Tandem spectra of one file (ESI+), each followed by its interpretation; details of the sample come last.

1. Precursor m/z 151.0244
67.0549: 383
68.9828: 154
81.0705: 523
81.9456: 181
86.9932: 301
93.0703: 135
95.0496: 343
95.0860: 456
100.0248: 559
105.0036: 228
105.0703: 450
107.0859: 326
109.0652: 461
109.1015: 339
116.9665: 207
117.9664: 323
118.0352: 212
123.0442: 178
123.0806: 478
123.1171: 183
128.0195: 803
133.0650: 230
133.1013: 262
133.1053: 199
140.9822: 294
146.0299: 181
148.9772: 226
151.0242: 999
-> Unknown. RT = 0.3 min

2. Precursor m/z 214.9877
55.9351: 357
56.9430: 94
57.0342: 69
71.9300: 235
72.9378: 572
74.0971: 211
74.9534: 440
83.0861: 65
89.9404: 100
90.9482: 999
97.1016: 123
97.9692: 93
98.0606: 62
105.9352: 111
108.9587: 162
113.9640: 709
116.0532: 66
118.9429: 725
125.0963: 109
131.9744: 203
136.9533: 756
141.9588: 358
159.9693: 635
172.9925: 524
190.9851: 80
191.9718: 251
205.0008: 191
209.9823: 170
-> Reads as inorganic or metal-containing ion. (p = 0.80). RT = 0.3 min

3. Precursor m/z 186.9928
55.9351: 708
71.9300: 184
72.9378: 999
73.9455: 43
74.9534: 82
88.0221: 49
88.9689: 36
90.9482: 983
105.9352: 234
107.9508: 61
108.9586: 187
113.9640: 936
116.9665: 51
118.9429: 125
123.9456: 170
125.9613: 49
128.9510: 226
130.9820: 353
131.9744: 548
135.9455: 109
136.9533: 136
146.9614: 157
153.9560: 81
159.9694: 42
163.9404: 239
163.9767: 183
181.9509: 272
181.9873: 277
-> Reads as inorganic or metal-containing ion. (p = 0.80). RT = 0.4 min

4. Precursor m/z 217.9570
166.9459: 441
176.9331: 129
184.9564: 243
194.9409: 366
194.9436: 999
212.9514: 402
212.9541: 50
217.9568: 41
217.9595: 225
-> Reads as inorganic or metal-containing ion. (p = 0.80). RT = 0.4 min

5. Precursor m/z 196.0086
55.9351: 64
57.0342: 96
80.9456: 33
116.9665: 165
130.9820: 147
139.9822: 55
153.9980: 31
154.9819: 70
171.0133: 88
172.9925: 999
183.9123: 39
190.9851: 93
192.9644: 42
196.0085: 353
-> Reads as inorganic or metal-containing ion. (p = 0.80). RT = 0.4 min

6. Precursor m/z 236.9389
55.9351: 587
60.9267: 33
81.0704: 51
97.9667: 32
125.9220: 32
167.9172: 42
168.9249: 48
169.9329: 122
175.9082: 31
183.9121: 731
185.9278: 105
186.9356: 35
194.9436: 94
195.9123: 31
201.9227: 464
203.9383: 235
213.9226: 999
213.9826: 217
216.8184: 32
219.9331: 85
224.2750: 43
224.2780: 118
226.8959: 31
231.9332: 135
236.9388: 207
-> Reads as inorganic or metal-containing ion. (p = 0.80). RT = 0.4 min

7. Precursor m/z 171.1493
55.0549: 109 = C4H7+
72.0450: 858 = C3H6NO+
83.0861: 254 = C6H11+
89.0715: 999 = C3H9N2O+
89.9404: 34
130.9666: 41
148.9771: 93
171.1492: 905 = C9H19N2O+ (precursor)
-> C9H19N2O+; most likely C9H18N2O as [M+H]+. No structure assigned. (p = 0.89). RT = 0.4 min.
Possible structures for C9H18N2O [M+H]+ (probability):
- 3-Cyclohexyl-1,1-dimethylurea, CN(C)C(=O)NC1CCCCC1, p=0.14
- other, p=0.86

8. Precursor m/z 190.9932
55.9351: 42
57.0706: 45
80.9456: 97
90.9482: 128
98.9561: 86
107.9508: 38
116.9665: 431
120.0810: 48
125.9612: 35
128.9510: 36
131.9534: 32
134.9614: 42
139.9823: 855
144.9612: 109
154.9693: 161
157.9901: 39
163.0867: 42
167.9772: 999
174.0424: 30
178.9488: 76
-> Reads as inorganic or metal-containing ion. (p = 0.80). RT = 0.4 min

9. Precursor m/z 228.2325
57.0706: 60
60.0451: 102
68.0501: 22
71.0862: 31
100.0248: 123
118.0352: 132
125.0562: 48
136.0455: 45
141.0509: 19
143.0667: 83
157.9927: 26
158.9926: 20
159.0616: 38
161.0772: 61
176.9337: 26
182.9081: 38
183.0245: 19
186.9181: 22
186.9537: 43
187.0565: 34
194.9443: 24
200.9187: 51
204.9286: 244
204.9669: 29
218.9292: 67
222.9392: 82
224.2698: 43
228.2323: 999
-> Best ion formula, uncertain: C14H30NO+. This scan alone may not settle the call. RT = 0.5 min

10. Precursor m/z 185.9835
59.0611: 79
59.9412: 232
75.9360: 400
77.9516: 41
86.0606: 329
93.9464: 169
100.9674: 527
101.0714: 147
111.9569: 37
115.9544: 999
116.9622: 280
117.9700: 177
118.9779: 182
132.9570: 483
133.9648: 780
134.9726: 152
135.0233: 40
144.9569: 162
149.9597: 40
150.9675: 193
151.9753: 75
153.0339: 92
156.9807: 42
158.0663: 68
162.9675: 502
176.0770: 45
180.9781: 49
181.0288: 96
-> Reads as inorganic or metal-containing ion. (p = 0.80). RT = 0.5 min

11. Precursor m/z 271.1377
50.0616: 33
81.0704: 52 = C6H9+
82.0269: 140 = C2H5NNaO+
95.0860: 53 = C7H11+
108.0423: 35 = C4H7NNaO+
125.0687: 56 = C4H10N2NaO+
126.0868: 34
127.0481: 74 = C3H8N2NaO2+
137.1326: 49
167.0791: 97 = C6H12N2NaO2+
169.0584: 523 = C5H10N2NaO3+
183.1380: 63
184.1058: 93 = C6H15N3NaO2+
185.0772: 65
186.9538: 34
203.8833: 54
205.8989: 41
219.8892: 49
224.2390: 32
224.2424: 107
229.0007: 51
236.1003: 45
237.8998: 87
243.8781: 38
247.8843: 49
248.8817: 45
254.1112: 379 = C9H17N3NaO4+
271.1376: 999 = C9H20N4NaO4+ (precursor)
-> [M+Na]+ of C9H20N4O4; best candidate, uncertain: Negamycin, CN(CC(=O)O)NC(=O)CC(N)CC(O)CN. Likely class: Carboxylic acids and derivatives. (p = 0.69). RT = 0.6 min.
Possible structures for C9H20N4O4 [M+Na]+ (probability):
- Negamycin, CN(CC(=O)O)NC(=O)CC(N)CC(O)CN, p=0.69
- other, p=0.31

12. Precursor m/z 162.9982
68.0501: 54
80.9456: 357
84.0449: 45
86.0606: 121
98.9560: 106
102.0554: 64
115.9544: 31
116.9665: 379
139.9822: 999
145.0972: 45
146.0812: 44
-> Reads as inorganic or metal-containing ion. (p = 0.80). RT = 0.6 min

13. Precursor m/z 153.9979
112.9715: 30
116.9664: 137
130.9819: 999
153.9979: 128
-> Reads as inorganic or metal-containing ion. (p = 0.80). RT = 0.6 min

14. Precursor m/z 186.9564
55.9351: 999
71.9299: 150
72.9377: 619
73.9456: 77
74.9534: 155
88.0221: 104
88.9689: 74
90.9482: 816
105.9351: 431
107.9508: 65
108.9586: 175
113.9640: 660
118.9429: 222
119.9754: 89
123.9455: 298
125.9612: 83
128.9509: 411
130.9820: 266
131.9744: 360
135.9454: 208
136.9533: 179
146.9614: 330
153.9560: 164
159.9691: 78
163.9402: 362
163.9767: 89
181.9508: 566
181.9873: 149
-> Reads as inorganic or metal-containing ion. (p = 0.80). RT = 0.6 min

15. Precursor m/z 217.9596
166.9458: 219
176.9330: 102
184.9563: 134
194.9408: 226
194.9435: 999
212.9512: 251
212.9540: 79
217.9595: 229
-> Reads as inorganic or metal-containing ion. (p = 0.80). RT = 0.6 min

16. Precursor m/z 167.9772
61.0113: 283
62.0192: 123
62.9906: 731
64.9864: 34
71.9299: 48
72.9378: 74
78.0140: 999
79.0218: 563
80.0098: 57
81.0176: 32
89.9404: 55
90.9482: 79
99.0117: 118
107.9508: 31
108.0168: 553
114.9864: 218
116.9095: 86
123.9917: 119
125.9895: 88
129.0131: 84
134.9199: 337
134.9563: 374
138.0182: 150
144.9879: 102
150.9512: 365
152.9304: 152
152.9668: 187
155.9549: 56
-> Reads as inorganic or metal-containing ion. This scan alone may not settle the call. (p = 0.78). RT = 0.6 min

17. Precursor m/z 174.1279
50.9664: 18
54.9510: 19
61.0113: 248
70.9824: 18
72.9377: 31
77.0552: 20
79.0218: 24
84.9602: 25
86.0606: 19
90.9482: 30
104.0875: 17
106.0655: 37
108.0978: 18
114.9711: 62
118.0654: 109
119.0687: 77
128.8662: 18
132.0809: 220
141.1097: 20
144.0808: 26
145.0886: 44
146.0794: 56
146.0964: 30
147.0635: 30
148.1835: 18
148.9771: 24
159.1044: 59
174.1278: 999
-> C12H16N+; most likely C12H15N as [M+H]+. No structure assigned. RT = 0.7 min

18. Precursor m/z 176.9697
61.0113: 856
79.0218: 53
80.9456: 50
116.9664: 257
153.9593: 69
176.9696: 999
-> Reads as inorganic or metal-containing ion. (p = 0.80). RT = 0.7 min

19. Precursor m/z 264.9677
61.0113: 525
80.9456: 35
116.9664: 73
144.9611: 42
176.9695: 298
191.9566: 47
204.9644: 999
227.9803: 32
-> Reads as inorganic or metal-containing ion. (p = 0.80). RT = 0.7 min

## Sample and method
Mass spectrometer: Q Exactive HF
Preparation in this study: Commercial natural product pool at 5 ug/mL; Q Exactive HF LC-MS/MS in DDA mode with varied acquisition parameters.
Sample metadata: dose: 5 ug/mL; method: DDA, MS2 resolution 120K; material: commercial natural products pool
Dataset: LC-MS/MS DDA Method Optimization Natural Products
Keywords: Natural compounds, Parameters, DDA
